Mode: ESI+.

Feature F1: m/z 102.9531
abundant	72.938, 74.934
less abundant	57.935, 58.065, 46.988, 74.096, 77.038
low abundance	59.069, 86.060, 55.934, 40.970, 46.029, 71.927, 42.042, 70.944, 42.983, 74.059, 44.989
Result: No annotation.

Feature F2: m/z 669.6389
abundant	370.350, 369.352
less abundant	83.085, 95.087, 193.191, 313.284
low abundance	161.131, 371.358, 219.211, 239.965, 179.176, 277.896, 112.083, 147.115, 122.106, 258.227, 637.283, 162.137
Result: Low-mass fragments fit 83.085 C6H11+.

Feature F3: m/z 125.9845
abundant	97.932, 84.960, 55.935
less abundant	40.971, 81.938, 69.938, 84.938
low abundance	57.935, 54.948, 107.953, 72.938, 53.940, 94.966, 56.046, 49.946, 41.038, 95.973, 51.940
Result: Reads as inorganic or metal-containing ion.

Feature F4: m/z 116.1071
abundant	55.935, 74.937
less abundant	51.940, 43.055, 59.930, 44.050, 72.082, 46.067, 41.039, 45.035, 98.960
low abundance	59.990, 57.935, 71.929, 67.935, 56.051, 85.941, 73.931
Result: Ion formula C6H14NO+; adduct and structure open. Much of the strong signal is not assigned to this ion.

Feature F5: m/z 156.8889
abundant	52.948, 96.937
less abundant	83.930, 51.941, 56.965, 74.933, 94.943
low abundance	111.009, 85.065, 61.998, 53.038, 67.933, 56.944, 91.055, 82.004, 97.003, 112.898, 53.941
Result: Reads as inorganic or metal-containing ion.

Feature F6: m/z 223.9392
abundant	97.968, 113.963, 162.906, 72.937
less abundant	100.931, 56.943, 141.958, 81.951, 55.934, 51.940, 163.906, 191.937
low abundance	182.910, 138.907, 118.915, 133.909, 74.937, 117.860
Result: Reads as inorganic or metal-containing ion.

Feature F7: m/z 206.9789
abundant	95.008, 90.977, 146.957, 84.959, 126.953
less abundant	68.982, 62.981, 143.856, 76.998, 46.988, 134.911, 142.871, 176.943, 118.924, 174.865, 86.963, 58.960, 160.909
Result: Losses from the precursor: C2H4O2 to 146.957.

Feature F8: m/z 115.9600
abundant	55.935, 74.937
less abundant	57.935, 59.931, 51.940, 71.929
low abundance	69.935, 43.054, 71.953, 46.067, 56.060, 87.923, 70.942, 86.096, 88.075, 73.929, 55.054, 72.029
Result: Reads as inorganic or metal-containing ion.

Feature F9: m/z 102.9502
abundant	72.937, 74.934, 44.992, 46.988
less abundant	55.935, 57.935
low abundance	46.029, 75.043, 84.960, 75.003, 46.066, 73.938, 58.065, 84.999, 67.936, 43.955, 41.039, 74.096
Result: Reads as inorganic or metal-containing ion.

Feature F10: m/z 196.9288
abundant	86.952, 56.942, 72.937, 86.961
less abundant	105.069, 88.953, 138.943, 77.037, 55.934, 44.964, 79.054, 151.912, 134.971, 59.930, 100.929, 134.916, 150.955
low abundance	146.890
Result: No confident match or formula.

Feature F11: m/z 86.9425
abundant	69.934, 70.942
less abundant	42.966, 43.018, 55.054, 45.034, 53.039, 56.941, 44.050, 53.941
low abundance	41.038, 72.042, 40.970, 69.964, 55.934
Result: No confident match or formula.

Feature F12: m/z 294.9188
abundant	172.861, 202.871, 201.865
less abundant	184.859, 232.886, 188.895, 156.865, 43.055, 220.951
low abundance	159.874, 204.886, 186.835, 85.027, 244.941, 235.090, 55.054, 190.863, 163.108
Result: Low-mass fragments fit 55.054 C4H7+, 43.055 C3H7+.

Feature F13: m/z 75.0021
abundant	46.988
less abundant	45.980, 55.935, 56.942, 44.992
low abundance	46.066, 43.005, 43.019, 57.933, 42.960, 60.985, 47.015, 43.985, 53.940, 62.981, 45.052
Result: Reads as inorganic or metal-containing ion.

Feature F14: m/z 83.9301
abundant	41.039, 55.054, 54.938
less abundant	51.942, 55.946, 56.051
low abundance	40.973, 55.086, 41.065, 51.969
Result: Not annotated.

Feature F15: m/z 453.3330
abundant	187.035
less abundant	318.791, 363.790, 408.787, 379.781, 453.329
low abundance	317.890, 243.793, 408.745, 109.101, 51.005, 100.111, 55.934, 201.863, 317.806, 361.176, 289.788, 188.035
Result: Low-mass fragments fit 109.101 C8H13+, 100.111 C6H14N+.

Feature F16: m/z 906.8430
abundant	46.066
less abundant	430.914, 362.919, 605.543, 498.895
low abundance	606.544 [C38H72NO4+], 906.835, 607.561 [C39H75O4+], 272.943, 634.886, 226.943, 57.070 [C4H9+], 456.923, 633.576 [C41H77O4+], 634.857, 702.805, 81.071 [C6H9+], 634.789
Result: Ion formula probably C57H112NO6+. Class: Glycerolipids.

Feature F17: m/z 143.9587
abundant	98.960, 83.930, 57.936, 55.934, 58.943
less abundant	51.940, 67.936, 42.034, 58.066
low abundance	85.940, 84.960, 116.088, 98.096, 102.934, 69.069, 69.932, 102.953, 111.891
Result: Reads as inorganic or metal-containing ion.

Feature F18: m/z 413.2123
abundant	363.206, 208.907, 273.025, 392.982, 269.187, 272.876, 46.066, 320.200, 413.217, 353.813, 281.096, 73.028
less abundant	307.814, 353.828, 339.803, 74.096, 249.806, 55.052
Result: Low-mass fragments fit 74.096 C4H12N+, 73.028 C3H5O2+, 46.066 C2H8N+.

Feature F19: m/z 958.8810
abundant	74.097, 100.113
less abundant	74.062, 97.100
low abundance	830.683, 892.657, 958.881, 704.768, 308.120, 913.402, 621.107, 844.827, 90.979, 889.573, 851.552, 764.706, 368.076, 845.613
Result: Low-mass fragments fit 97.100 C7H13+, 74.097 C4H12N+.

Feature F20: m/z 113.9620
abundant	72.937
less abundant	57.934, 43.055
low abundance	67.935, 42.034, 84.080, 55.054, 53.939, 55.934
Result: Reads as inorganic or metal-containing ion.

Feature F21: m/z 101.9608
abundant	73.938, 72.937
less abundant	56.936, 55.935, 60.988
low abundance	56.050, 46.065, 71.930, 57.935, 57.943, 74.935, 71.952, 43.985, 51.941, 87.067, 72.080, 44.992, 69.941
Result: Reads as inorganic or metal-containing ion.

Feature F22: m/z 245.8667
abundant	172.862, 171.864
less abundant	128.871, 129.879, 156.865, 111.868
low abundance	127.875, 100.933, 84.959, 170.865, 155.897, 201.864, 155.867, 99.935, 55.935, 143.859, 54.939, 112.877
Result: Reads as inorganic or metal-containing ion.

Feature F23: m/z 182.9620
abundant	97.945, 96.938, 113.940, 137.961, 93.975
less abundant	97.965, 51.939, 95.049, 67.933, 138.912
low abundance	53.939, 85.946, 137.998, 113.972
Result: Reads as inorganic or metal-containing ion.

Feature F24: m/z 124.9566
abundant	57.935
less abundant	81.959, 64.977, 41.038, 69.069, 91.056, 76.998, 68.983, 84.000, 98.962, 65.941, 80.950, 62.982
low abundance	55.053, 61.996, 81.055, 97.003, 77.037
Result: No confident match or formula.

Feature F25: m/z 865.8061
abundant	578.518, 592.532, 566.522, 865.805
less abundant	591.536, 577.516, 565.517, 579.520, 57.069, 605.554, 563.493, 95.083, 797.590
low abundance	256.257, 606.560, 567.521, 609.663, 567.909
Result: Low-mass fragments fit 57.069 C4H9+.

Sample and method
Organism: Homo sapiens
Mass spectrometer: 6545 Q-TOF LC/MS
Study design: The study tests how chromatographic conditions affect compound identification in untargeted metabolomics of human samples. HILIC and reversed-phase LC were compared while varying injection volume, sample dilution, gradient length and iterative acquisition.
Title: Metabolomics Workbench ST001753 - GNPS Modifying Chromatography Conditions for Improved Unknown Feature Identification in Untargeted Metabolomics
